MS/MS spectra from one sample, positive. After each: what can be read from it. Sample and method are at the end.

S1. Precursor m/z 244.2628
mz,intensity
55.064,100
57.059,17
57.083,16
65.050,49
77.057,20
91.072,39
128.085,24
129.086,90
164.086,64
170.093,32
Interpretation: Composition C15H34NO+; not identified further. A better scan would help confirm this. Much of the strong signal is not assigned to this ion. Eluted at 2.1 min.

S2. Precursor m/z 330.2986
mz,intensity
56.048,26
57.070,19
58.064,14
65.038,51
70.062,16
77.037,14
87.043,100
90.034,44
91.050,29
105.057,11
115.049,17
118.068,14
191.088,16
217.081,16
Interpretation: Best ion formula, uncertain: C19H40NO3+. Eluted at 2.3 min.
Peaks: m/z 87.043 C4H7O2+; m/z 77.037 C6H5+; m/z 65.038 C5H5+; m/z 58.064 C3H8N+; m/z 57.070 C4H9+; m/z 56.048 C3H6N+

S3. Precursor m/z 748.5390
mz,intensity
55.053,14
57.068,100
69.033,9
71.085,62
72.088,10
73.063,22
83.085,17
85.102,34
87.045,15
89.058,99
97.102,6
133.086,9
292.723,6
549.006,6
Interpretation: [M+NH4]+ of C36H74O14; a weak lead is CCCCCCCCCCOCCOCCOCCOCCOCCOCCOCCOCCOCCOCCOCCOCCOCCO or something close to it. Likely class: Organooxygen compounds. Eluted at 2.3 min.
Candidates for C36H74O14 [M+NH4]+, with the chance of each: 0.37 CCCCCCCCCCOCCOCCOCCOCCOCCOCCOCCOCCOCCOCCOCCOCCOCCO; 0.63 not listed
Peaks: m/z 133.086 C6H13O3+; m/z 97.102 C7H13+; m/z 89.058 C4H9O2+; m/z 87.045 C4H7O2+; m/z 85.102 C6H13+; m/z 83.085 C6H11+; m/z 73.063 C4H9O+; m/z 71.085 C5H11+; m/z 69.033 C4H5O+; m/z 57.068 C4H9+; m/z 55.053 C4H7+

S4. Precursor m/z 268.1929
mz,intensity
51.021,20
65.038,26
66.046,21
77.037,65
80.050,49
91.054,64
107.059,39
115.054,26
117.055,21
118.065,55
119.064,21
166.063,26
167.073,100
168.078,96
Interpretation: By mass alone: 80.050 C5H6N+. No confident formula. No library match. Eluted at 1.9 min.

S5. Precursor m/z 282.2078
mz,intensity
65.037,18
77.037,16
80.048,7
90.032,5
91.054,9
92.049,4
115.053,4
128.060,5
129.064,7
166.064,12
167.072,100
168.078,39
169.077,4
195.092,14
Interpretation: Likely siloxane background ion. A better scan would help confirm this. Eluted at 2.0 min.

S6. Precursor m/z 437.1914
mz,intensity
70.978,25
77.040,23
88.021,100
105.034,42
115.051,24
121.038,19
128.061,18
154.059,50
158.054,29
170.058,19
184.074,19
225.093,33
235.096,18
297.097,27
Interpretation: Best ion formula, uncertain: C24H30NaO6+. A better scan would help confirm this. Eluted at 2.2 min.
Candidates for C24H30O6 [M+Na]+, with the chance of each: 0.24 Eplerenone, COC(=O)C1CC2=CC(=O)CCC2(C)C23OC2CC2(C)C(CCC24CCC(=O)O4)C13; 0.76 not listed
Peaks: m/z 235.096 C13H15O4+; m/z 105.034 C7H5O+; m/z 77.040 C6H5+

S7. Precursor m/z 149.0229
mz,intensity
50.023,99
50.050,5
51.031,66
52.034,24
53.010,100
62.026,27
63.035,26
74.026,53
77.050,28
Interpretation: Best ion formula, uncertain: C8H5O3+. Much of the strong signal is not assigned to this ion. Eluted at 2.1 min.

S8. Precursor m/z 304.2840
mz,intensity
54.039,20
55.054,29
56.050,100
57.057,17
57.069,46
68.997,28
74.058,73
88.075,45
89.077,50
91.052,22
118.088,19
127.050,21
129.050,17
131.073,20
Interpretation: Best ion formula, uncertain: C17H38NO3+. A better scan would help confirm this. Eluted at 2.2 min.
Peaks: m/z 88.075 C4H10NO+; m/z 74.058 C3H8NO+; m/z 57.069 C4H9+; m/z 56.050 C3H6N+; m/z 55.054 C4H7+

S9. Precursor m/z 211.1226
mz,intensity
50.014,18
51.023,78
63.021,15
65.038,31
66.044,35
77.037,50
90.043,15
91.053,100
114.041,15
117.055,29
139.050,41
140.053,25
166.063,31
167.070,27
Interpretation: Composition C14H15N2+; not identified further. A better scan would help confirm this. Much of the strong signal is not assigned to this ion. Eluted at 1.8 min.

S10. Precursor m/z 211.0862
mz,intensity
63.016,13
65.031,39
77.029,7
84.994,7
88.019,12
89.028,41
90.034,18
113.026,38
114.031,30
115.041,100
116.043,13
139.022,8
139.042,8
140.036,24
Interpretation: Ion C13H11N2O+, likely [M+H]+ of C13H10N2O; structure open. A better scan would help confirm this. Eluted at 2.0 min.

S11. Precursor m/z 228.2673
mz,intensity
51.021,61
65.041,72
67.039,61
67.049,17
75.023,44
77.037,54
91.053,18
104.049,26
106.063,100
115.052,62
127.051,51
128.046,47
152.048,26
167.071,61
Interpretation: Best ion formula, uncertain: C15H34N+. A better scan would help confirm this. Much of the strong signal is not assigned to this ion. Eluted at 2.3 min.

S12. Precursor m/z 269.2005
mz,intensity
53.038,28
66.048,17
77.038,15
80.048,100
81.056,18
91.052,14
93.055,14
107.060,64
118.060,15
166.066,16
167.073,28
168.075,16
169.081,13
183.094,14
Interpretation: Ion C18H25N2+, likely [M+H]+ of C18H24N2; structure open. A better scan would help confirm this. Eluted at 1.9 min.
Candidates for C18H24N2 [M+H]+, with the chance of each: 0.22 6PPD, CC(C)CC(C)Nc1ccc(Nc2ccccc2)cc1; 0.11 4-N-hexan-2-yl-1-N-phenylbenzene-1,4-diamine, CCCCC(C)Nc1ccc(Nc2ccccc2)cc1; 0.67 not listed
Peaks: m/z 107.060 C6H7N2+; m/z 80.048 C5H6N+; m/z 77.038 C6H5+; m/z 53.038 C4H5+

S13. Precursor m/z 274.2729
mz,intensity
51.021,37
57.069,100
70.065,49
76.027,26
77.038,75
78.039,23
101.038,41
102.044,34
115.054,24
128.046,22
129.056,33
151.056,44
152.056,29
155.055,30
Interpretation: Best ion formula, uncertain: C16H36NO2+. Eluted at 2.0 min.

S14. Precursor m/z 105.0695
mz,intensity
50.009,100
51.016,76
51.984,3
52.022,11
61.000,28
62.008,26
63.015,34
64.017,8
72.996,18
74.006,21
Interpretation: Composition C8H9+; not identified further. Much of the strong signal is not assigned to this ion. Eluted at 2.0 min.

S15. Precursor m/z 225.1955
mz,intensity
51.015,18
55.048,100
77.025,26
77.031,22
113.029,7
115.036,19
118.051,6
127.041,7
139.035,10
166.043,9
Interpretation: Best ion formula, uncertain: C13H25N2O+. A better scan would help confirm this. Much of the strong signal is not assigned to this ion. Eluted at 2.1 min.

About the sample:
Source: Antarctic bacteria
Mass spectrometer: Agilent QTOF
Preparation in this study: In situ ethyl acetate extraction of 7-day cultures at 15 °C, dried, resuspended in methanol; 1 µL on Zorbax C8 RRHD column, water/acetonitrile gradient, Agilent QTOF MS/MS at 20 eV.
Medium: YES
Project: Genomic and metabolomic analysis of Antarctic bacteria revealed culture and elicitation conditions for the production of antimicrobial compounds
